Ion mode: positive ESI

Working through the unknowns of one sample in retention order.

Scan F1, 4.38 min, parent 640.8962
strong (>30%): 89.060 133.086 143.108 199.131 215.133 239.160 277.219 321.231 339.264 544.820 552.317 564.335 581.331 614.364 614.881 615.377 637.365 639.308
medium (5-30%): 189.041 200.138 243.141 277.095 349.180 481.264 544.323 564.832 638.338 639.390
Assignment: Low-mass fragments fit 89.060 C4H9O2+. Commonly read as 89.060 (polyethylene glycol unit), though other structures fit.

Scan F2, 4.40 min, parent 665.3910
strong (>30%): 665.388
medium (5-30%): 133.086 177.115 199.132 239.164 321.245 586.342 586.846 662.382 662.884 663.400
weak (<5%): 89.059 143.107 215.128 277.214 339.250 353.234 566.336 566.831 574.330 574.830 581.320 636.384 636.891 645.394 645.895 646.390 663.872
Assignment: Low-mass fragments fit 143.107 C8H15O2+, 89.059 C4H9O2+. Commonly read as 89.059 (polyethylene glycol unit), though other structures fit.

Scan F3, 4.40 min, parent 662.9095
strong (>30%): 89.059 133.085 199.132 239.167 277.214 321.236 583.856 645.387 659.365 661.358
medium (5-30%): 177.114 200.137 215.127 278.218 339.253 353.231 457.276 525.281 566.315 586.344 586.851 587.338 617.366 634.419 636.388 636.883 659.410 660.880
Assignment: Low-mass fragments fit 89.059 C4H9O2+. Commonly read as 89.059 (polyethylene glycol unit), though other structures fit.

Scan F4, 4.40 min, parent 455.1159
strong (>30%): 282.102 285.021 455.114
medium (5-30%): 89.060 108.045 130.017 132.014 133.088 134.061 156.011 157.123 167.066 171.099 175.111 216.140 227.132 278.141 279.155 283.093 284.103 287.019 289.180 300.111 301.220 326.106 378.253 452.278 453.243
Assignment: Likely formula C19H23ClN4O5S ([M+H]+, ion C19H24ClN4O5S+).
Candidates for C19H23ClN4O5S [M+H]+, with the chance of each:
  O=C(O)CCCCCCCC(=O)Nc1ccc(S(=O)(=O)Nc2ccc(Cl)nn2)cc1 (in silico) 0.18
  none of these 0.82

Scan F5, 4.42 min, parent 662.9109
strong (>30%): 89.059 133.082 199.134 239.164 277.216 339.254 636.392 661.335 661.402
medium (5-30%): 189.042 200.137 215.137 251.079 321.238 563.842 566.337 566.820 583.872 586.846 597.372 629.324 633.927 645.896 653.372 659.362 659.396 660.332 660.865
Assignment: Low-mass fragments fit 89.059 C4H9O2+. Commonly read as 89.059 (polyethylene glycol unit), though other structures fit.

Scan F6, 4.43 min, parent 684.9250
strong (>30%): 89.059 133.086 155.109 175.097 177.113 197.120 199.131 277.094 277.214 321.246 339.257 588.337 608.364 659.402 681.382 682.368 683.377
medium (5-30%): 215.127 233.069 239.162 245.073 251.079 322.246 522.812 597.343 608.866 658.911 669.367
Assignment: Low-mass fragments fit 89.059 C4H9O2+. Commonly read as 89.059 (polyethylene glycol unit), though other structures fit.

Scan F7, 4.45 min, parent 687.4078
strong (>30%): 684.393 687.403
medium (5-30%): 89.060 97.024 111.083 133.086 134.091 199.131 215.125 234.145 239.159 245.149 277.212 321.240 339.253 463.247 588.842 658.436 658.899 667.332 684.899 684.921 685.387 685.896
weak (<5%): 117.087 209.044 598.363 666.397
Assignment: Low-mass fragments fit 89.060 C4H9O2+. Commonly read as 89.060 (polyethylene glycol unit), though other structures fit.

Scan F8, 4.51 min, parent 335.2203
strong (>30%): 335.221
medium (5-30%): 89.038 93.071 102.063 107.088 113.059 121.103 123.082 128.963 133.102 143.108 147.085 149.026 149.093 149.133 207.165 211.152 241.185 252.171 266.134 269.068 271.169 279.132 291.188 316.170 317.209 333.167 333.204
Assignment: Tentative composition C20H31O4+. A better scan would help confirm this.

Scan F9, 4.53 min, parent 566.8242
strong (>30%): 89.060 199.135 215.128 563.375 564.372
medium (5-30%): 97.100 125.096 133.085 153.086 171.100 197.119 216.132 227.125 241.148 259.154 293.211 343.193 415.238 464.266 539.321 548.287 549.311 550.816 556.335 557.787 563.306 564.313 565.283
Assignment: Low-mass fragments fit 89.060 C4H9O2+. Commonly read as 89.060 (polyethylene glycol unit), though other structures fit.

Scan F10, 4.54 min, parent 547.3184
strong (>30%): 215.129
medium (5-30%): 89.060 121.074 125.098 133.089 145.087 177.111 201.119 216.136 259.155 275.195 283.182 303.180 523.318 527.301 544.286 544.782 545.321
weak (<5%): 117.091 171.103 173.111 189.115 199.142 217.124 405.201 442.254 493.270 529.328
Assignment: Low-mass fragments fit 145.087 C7H13O3+, 89.060 C4H9O2+.

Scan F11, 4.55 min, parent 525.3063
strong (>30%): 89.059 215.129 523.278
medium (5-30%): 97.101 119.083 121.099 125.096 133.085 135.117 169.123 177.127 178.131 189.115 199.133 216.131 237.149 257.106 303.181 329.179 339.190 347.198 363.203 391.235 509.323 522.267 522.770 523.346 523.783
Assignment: Tentative composition C28H45O9+. A better scan would help confirm this.

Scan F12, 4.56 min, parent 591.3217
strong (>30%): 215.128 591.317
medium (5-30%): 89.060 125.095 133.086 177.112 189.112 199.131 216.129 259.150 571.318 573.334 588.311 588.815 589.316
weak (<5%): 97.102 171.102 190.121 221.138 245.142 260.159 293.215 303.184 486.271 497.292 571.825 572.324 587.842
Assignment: Precursor loses HF to 571.318. Low-mass fragments fit 97.102 C7H13+, 89.060 C4H9O2+.

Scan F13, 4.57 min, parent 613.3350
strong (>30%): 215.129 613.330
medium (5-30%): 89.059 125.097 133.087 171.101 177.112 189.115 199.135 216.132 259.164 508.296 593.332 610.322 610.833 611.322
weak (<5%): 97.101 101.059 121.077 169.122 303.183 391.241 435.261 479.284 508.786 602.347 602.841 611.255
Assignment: Low-mass fragments fit 125.097 C8H13O+, 121.077 C7H9N2+, 97.101 C7H13+, 89.059 C4H9O2+. Commonly read as 89.059 (polyethylene glycol unit), though other structures fit.

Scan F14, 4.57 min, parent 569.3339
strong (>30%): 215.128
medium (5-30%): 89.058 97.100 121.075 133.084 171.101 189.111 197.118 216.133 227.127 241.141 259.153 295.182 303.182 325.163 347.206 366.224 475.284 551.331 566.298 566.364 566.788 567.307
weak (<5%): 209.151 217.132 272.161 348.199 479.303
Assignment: Tentative composition C30H49O10+. A better scan would help confirm this.

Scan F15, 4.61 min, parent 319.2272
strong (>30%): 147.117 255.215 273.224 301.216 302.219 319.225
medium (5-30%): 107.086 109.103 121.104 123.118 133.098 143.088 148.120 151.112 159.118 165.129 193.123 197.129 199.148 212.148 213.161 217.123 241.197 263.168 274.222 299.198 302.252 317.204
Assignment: Precursor loses H2O to 301.216. Low-mass fragments fit 151.112 C10H15O+, 147.117 C11H15+, 107.086 C8H11+.

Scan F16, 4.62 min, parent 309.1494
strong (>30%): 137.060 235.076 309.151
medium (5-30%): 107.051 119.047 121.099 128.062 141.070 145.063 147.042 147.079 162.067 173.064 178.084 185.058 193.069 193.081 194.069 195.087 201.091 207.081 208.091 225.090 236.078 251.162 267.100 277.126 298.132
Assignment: Ion formula C20H21O3+; adduct and structure open. A better scan would help confirm this.

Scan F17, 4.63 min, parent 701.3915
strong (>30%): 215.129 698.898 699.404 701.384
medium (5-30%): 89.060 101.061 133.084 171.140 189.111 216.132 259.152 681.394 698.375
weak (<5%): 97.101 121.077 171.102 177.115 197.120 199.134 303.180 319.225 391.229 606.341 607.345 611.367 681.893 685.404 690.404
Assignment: Low-mass fragments fit 171.102 C9H15O3+, 121.077 C7H9N2+, 97.101 C7H13+, 89.060 C4H9O2+.

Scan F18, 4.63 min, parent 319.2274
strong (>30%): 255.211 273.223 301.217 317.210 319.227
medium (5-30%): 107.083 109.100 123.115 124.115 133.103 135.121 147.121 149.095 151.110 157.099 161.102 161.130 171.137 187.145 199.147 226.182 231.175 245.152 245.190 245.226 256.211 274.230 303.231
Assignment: Precursor loses H2O to 301.217, CH2O2 to 273.223, CH2O2 + H2O to 255.211. Likely formula C20H30O3 ([M+H]+, ion C20H31O3+).

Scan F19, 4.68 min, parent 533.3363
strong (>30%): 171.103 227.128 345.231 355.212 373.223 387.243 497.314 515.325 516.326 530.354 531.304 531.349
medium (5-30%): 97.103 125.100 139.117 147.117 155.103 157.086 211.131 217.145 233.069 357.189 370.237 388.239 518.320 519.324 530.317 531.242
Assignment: Low-mass fragments fit 147.117 C11H15+.
